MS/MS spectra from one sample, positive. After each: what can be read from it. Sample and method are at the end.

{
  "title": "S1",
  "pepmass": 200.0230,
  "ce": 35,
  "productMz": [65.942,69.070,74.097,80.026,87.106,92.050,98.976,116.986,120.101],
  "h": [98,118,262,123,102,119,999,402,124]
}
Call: Reads as inorganic or metal-containing ion. This scan alone may not settle the call. Retention 810 s.

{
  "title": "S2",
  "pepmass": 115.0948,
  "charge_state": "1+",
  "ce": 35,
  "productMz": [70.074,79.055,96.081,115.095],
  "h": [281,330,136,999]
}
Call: Tentatively Caprolactam, OC1=NCCCCC1 (C6H11NO, [M+H]+). The selected precursor is its M+1 isotope peak. The spectrum may be mixed. Retention 810 s.

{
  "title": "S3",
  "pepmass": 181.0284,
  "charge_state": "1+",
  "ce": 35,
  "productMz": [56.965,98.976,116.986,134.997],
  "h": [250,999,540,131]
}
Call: Reads as inorganic or metal-containing ion. Retention 811 s.

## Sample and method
Species: Vibrio cholerae
Acquired on: Thermo Fusion Orbitrap
Study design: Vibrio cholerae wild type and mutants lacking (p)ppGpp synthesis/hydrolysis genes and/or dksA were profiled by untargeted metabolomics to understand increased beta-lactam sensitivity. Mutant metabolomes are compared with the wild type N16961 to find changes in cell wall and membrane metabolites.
Strain: N16961 background
Material: bacterial cells
Method: hilic pos
Run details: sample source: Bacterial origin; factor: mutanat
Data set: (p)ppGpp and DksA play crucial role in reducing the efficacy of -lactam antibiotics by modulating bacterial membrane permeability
